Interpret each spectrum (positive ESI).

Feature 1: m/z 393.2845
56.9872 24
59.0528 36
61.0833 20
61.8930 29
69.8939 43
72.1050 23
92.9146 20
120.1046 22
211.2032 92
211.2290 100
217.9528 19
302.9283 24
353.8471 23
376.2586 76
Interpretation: Tentative composition C21H37N4O3+. A better scan would help confirm this. Much of the strong signal is not assigned to this ion. Observed at 2.9 min.

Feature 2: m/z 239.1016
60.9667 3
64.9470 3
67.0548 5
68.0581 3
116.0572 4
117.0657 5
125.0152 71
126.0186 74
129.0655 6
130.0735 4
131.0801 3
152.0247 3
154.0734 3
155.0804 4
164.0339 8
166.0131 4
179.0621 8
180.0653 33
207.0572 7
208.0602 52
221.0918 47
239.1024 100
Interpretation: The ion is C13H17ClNO+. The selected precursor is its M+1 isotope peak. Observed at 3.1 min.

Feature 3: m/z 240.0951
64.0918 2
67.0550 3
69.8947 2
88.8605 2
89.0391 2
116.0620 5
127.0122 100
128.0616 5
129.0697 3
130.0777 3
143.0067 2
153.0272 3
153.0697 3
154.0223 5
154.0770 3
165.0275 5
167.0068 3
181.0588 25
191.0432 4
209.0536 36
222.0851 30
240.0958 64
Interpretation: The ion is C13H17ClNO+. The selected precursor is its M+2 isotope peak. Observed at 3.1 min.

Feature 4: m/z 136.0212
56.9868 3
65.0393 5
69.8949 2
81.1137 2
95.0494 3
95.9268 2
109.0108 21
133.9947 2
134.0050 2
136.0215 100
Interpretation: The ion is C7H6NS+. Likely class: Benzothiazoles. A better scan would help confirm this. Observed at 3.5 min.
Peaks: 65.0393: C5H5+ loss of C2HNS; 109.0108: C6H5S+ loss of HCN; 136.0215: C7H6NS+ precursor

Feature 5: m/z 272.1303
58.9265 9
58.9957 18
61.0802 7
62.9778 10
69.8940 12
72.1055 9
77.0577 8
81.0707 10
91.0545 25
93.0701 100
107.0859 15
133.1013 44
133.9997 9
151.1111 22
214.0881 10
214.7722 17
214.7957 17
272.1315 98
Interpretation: Tentative composition C13H22NO3S+. Observed at 3.2 min.
Peaks: 58.9957: C2H3S+; 81.0707: C6H9+; 91.0545: C7H7+; 93.0701: C7H9+; 107.0859: C8H11+; 133.1013: C10H13+; 151.1111: C10H15O+; 272.1315: C13H22NO3S+ precursor
Structure candidates for C13H21NO3S [M+H]+, most likely first: C=C(C)C1CC(=O)C(C)C(SCC(N)C(=O)O)C1, p=10%; C=CCNS(=O)(=O)CC12CCC(CC1=O)C2(C)C, p=5%; something else, p=85%

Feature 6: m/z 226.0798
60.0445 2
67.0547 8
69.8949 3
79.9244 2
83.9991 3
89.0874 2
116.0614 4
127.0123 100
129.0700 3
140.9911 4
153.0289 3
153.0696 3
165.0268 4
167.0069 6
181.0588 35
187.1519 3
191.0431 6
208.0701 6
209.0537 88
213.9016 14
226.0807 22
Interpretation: The ion is C12H15ClNO+. The selected precursor is its M+2 isotope peak. Observed at 3.2 min.

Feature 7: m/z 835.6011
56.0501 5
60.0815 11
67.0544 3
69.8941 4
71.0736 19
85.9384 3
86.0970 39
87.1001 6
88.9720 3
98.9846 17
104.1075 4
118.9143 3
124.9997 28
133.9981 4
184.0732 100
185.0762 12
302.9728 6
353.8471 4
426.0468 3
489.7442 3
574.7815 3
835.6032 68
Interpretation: Probably PC 40:6, C48H84NO8P, as [M+H]+. The selected precursor is its M+1 isotope peak. Observed at 2.9 min.

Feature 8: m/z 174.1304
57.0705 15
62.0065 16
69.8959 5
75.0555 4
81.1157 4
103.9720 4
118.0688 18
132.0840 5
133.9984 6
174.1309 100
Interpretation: Ion C9H20NS+, likely [M+H]+ of C9H19NS; structure open. Observed at 3.1 min.
Peaks: 57.0705: C4H9+; 62.0065: CH4NS+; 118.0688: C5H12NS+ loss of C4H8; 132.0840: C6H14NS+ loss of C3H6; 174.1309: C9H20NS+ precursor
Structure candidates for C9H19NS [M+H]+, most likely first: N,N-dibutylmethanethioamide, CCCCN(C=S)CCCC, p=18%; N,N-bis(2-methylpropyl)methanethioamide, CC(C)CN(C=S)CC(C)C, p=4%; something else, p=78%

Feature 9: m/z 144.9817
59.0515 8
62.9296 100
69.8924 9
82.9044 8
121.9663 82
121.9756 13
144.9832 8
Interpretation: Likely inorganic or metal-containing ion. Observed at 1.5 min.

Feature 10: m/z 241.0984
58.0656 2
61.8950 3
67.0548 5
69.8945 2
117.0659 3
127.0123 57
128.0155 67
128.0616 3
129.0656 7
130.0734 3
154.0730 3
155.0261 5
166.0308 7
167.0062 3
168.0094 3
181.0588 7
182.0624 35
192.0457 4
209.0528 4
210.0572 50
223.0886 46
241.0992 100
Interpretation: Reads as iron adduct ion (FeC10H21N2O+). Observed at 3.1 min.

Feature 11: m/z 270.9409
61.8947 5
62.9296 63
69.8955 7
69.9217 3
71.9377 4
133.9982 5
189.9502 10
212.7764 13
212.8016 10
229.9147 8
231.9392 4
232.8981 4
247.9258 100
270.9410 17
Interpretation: Likely inorganic or metal-containing ion. Observed at 3.6 min.

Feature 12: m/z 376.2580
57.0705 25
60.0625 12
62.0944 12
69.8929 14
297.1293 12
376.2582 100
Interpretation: Tentative composition C21H34N3O3+. Another ion of the same compound would help confirm this. Observed at 2.9 min.

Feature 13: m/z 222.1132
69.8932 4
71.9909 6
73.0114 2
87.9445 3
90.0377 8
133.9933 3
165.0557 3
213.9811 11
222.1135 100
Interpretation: The ion is C12H17N2S+. The selected precursor is its M+1 isotope peak. Observed at 3.4 min.

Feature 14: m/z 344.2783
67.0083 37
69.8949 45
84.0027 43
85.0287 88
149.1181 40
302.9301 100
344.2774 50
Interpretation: Tentative composition C19H38NO4+. Much of the strong signal is not assigned to this ion. Observed at 3.4 min.

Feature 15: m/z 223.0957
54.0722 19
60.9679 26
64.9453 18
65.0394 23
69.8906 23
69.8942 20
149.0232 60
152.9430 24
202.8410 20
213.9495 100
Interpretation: Tentative composition C12H15O4+. Much of the strong signal is not assigned to this ion. Observed at 2.9 min.

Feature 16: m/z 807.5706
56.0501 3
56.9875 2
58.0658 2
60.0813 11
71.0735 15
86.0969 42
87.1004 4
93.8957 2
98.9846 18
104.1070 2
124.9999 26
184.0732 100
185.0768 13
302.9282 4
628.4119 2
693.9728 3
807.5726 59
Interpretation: Probably PC 38:6, C46H80NO8P, as [M+H]+. The selected precursor is its M+1 isotope peak. Observed at 2.8 min.

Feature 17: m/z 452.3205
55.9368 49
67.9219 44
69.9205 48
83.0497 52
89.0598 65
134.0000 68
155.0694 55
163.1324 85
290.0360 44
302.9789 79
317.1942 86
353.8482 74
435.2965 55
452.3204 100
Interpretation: Tentative composition C22H46NO8+. Observed at 2.9 min.

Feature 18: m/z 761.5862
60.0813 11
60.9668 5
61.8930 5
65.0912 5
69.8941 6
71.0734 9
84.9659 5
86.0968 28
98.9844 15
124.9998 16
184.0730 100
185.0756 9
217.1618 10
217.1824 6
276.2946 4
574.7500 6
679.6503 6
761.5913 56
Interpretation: Ion C42H83NO8P+, likely [M+H]+ of C42H82NO8P; structure open. Likely class: Glycerophospholipids. The selected precursor is its M+1 isotope peak. Observed at 3.0 min.

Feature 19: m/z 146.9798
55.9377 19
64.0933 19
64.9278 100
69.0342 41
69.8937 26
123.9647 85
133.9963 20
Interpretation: Likely inorganic or metal-containing ion. Observed at 1.5 min.

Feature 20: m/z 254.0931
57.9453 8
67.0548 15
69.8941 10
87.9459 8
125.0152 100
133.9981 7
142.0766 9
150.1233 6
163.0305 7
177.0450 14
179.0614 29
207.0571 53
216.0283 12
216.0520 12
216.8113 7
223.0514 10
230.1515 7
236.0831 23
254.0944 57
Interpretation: Ion C13H17ClNO2+, likely [M+H]+ of C13H16ClNO2; structure open. A better scan would help confirm this. Observed at 3.1 min.
Peaks: 67.0548: C5H7+; 125.0152: C7H6Cl+; 163.0305: C10H8Cl+ loss of C3H9NO2; 179.0614: C11H12Cl+ loss of C2H5NO2; 207.0571: C12H12ClO+ loss of CH5NO; 223.0514: C12H12ClO2+ loss of CH5N; 236.0831: C13H15ClNO+ loss of H2O; 254.0944: C13H17ClNO2+ precursor
Structure candidates for C13H16ClNO2 [M+H]+, most likely first: Cyclohexanone, 2-(2-chlorophenyl)-6-hydroxy-2-(methylamino), CNC1(c2ccccc2Cl)CCCC(O)C1=O, p=31%; 2-(2-chlorophenyl)-2-[hydroxy(methyl)amino]cyclohexan-1-one, CN(O)C1(c2ccccc2Cl)CCCCC1=O, p=6%; CNC1(c2ccccc2Cl)CCC(O)CC1=O, p=6%; 4-Hydroxyketamine, CNC1(c2ccccc2Cl)CC(O)CCC1=O, p=5%; something else, p=52%

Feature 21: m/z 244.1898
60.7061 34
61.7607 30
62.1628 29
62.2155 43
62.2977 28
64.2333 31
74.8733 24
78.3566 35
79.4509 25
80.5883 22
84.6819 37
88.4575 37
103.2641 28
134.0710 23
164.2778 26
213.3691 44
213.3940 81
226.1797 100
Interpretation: The ion is C13H26NO3+. Much of the strong signal is not assigned to this ion. Observed at 3.4 min.

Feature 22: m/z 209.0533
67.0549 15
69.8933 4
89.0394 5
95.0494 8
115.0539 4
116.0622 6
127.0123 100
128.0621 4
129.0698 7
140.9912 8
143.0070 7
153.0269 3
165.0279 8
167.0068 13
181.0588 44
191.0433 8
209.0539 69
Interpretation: The ion is C12H12ClO+. The selected precursor is its M+2 isotope peak. Observed at 3.1 min.

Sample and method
Species: Mus musculus
MS platform: Thermo Q Exactive Orbitrap
Health: oxygen-induced retinopathy
Dose: 0.6 ug/g body weight
Material: retina
Strain: C57BL/6J
Treatment: L-serine
Time: postnatal day 17
Data set: Exogenous L-serine supply protects against retinopathy of prematurity in a murine model
Repository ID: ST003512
